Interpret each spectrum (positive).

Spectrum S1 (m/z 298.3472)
156.1760  13
158.1894  112 [C10H24N+ loss of C10H20]
159.1936  14
184.2048  12
186.1872  7
186.2213  124 [C12H28N+ loss of C8H16]
187.2253  19
298.3465  999 [precursor]
What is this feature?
Composition C20H44N+; not identified further. Likely class: Organonitrogen compounds. This scan alone may not settle the call. Retention time: 7.3 min.

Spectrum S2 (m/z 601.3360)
155.0101  117 [C3H8O5P+]
341.3046  999 [C21H41O3+]
342.3076  280
Best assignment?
Likely the lipid LPI 18:0 (C27H53O12P, [M+H]+). Retention time: 7.4 min.

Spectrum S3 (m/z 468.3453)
155.0091  69
294.3151  999 [C20H40N+ loss of C3H11O6P]
295.3182  178
312.3251  208 [C20H42NO+ loss of C3H9O5P]
313.3283  57
392.2931  60 [C20H43NO4P+ loss of C3H8O2]
448.3180  60
466.3293  140
What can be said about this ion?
Likely the lipid LPE O-18:0 (C23H50NO6P, [M+H]+). Retention time: 7.7 min.

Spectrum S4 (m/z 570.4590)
89.0611  414
107.0686  72
133.0852  999 [C6H13O3+]
134.0887  105
135.0008  44
177.1113  324 [C8H17O4+]
178.1169  56
221.1404  117 [C13H19NO2+•]
265.1670  55
283.1766  61
327.1999  121 [C14H31O8+]
371.2246  663
372.2345  102
Identity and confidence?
Likely formula C29H60O9 ([M+NH4]+, ion C29H64NO9+). Likely class: Organooxygen compounds. This scan alone may not settle the call. Retention time: 8.1 min.
Structure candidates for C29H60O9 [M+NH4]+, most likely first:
- CCCCCCCCCCCC(C)OCCOCCOCCOCCOCCOCCOCCOCCO: 0.22
- CCCCCCCCCCCCCOCCOCCOCCOCCOCCOCCOCCOCCO: 0.15
- not listed: 0.63

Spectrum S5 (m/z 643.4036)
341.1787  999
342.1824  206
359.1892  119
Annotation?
No formula scored well. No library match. Retention time: 8.2 min.

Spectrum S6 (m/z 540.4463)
89.0607  552
133.0859  999
177.1116  319
184.0774  214
239.1527  95
327.2008  866 [C14H31O8+]
328.2104  149
What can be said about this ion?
[M+NH4]+ of C28H58O8; a weak lead is CCCCCCCCCCCCCCOCCOCCOCCOCCOCCOCCOCCO or something close to it. Likely class: Organooxygen compounds. Retention time: 8.5 min.
Structure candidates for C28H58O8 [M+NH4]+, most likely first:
- CCCCCCCCCCCCCCOCCOCCOCCOCCOCCOCCOCCO: 0.59
- not listed: 0.41

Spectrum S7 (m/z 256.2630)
67.0573  25
69.0722  62
70.0670  46
83.0861  86 [C6H11+ loss of C10H23NO]
84.0808  181 [C5H10N+ loss of C11H24O]
95.0860  50 [C7H11+ loss of C9H23NO]
97.1038  66
98.0985  60
126.1319  29
196.2033  22
238.2520  166 [C16H32N+ loss of H2O]
239.2542  40
256.2631  999 [precursor]
What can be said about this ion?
Likely formula C16H33NO ([M+H]+, ion C16H34NO+). This scan alone may not settle the call. Retention time: 9.2 min.

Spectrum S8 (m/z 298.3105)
102.0933  36
116.1095  33
238.2502  22
256.2628  457 [C16H34NO+ loss of C3H6]
257.2666  77
298.3101  999 [precursor]
What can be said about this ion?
Likely formula C19H39NO ([M+H]+, ion C19H40NO+). This scan alone may not settle the call. Retention time: 9.2 min.
Structure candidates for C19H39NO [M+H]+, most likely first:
- Hexadecanoic acid propylamide, CCCCCCCCCCCCCCCC(=O)NCCC: 0.36
- Palmitoylisopropylamide, CCCCCCCCCCCCCCCC(=O)NC(C)C: 0.05
- not listed: 0.59

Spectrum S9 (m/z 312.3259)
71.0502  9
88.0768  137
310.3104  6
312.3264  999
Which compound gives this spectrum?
Tentative composition C20H42NO+. Retention time: 9.4 min.

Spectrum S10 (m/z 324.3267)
306.3150  135 [C21H40N+ loss of H2O]
307.3148  50
322.3105  54
324.3262  999 [precursor]
What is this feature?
Likely formula C21H41NO ([M+H]+, ion C21H42NO+). Retention time: 9.6 min.

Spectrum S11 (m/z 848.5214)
86.0969  49 [C5H12N+]
146.9812  501 [C2H5NaO4P+]
184.0728  352
359.2575  49 [C23H35O3+]
487.2239  48
643.4729  128 [C43H63O4+]
644.4749  60
665.4544  999
666.4586  492
667.4602  125
789.4467  577 [C45H67NaO8P+ loss of C3H9N]
790.4504  311 [C45H68NaO8P+•]
791.4519  83
848.5207  846 [precursor]
Annotation?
Likely the lipid PC 40:10 (C48H76NO8P, [M+Na]+). Retention time: 9.7 min.

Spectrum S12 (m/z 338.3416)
69.0713  270
81.0707  252 [C6H9+]
83.0863  702 [C6H11+]
93.0705  376 [C7H9+]
95.0859  577 [C7H11+]
97.0650  439 [C6H9O+]
97.1013  715 [C7H13+]
100.0759  488 [C5H10NO+]
107.0859  514 [C8H11+]
109.1012  426 [C8H13+]
111.0807  537 [C7H11O+]
111.1167  376 [C8H15+]
114.0912  588 [C6H12NO+]
121.1013  650 [C9H13+]
123.1170  209 [C9H15+]
125.0961  382 [C8H13O+]
128.1072  534 [C7H14NO+]
135.1166  930 [C10H15+]
139.1112  414 [C9H15O+ loss of C13H29N]
142.1222  355 [C8H16NO+ loss of C14H28]
149.1320  672 [C11H17+ loss of C11H27NO]
153.1277  275 [C10H17O+ loss of C12H27N]
156.1378  267 [C9H18NO+ loss of C13H26]
163.1473  339 [C12H19+ loss of C10H25NO]
296.3328  253
303.3037  573 [C22H39+ loss of H2O + NH3]
321.3148  421 [C22H41O+ loss of NH3]
338.3413  999 [precursor]
Best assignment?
Likely formula C22H43NO ([M+H]+, ion C22H44NO+). Likely class: Fatty Acyls. Retention time: 9.7 min.

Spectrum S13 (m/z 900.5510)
86.0972  51 [C5H12N+]
146.9813  409 [C2H5NaO4P+]
184.0727  116
513.2383  68
695.5045  129 [C47H67O4+]
696.5050  61
717.4854  999
718.4896  530
719.4901  136
841.4786  595 [C49H71NaO8P+ loss of C3H9N]
842.4807  339
843.4851  85
900.5515  832 [precursor]
Annotation?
Likely the lipid PC 44:12 (C52H80NO8P, [M+Na]+). Retention time: 10.2 min.

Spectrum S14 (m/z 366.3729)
88.0770  122
100.0757  156 [C5H10NO+]
121.1026  91
135.1181  90
144.1373  999 [C8H18NO+]
184.0721  259
366.3778  140
Best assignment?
Likely the lipid FA 24:1 amide (C24H47NO, [M+H]+). This scan alone may not settle the call. Retention time: 10.3 min.

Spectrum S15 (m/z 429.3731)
135.0793  42
137.0956  46 [C9H13O+]
149.0965  140 [C10H13O+]
163.1116  170 [C11H15O+]
165.0908  999 [C10H13O2+]
166.0942  135
175.1124  57 [C12H15O+]
177.0911  193 [C11H13O2+]
187.1127  41 [C13H15O+]
191.1067  215 [C12H15O2+]
205.1218  196 [C13H17O2+]
219.1376  96 [C14H19O2+]
233.1531  60 [C15H21O2+ loss of C14H28]
429.3720  176 [precursor]
Which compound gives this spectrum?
Likely formula C29H48O2 ([M+H]+, ion C29H49O2+). Likely class: Prenol lipids. Retention time: 10.6 min.
Structure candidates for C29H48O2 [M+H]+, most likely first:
- C=C(C)CCCC(C)CCCC(C)CCCC1(C)CCc2c(C)c(O)c(C)c(C)c2O1: 0.30
- C=C(C)C(CCC(C)CCCC(C)C)CCC1(C)CCc2c(C)c(O)c(C)c(C)c2O1: 0.03
- not listed: 0.67

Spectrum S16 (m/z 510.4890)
196.2056  119 [C13H26N+]
208.2058  999 [C14H26N+]
209.2091  163
226.2162  175 [C14H28NO+]
Which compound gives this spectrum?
Likely the lipid Cer 32:1;O2 (C32H63NO3, [M+H]+). Retention time: 10.8 min.

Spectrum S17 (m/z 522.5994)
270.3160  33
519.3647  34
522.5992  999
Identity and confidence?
Composition C36H76N+; not identified further. This scan alone may not settle the call. Retention time: 10.8 min.

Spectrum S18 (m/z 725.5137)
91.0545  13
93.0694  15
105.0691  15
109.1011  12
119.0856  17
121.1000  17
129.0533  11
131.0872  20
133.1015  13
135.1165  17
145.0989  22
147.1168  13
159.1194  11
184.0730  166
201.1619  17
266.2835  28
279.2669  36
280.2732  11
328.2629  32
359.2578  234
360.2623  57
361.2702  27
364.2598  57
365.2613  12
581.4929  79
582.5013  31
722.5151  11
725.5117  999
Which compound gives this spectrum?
By mass alone: 147.1168 C11H15+, 135.1165 C10H15+, 133.1015 C10H13+, 119.0856 C9H11+, 109.1011 C8H13+, 105.0691 C8H9+, 93.0694 C7H9+, 91.0545 C7H7+. No formula scored well. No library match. Retention time: 10.9 min.

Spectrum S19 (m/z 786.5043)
120.9669  41
164.0088  107 [C2H8NNaO4P+]
184.0732  999
185.0757  58
623.5039  55
645.4852  185 [C41H66NaO4+ loss of C2H8NO4P]
646.4899  95
649.5206  122 [C39H72NO4P+•]
650.5234  41
743.4619  112 [C41H69NaO8P+ loss of C2H5N]
744.4705  56
786.5074  175 [precursor]
Which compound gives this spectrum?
Tentative composition C43H74NNaO8P+. Likely class: Glycerophospholipids. Retention time: 11.1 min.

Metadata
Source given for the study: food metagenome
Mass spectrometer: maXis
Sample metadata: material: langostino; method: dilution 5x
Dataset: GFOP - subsets - Qemistree
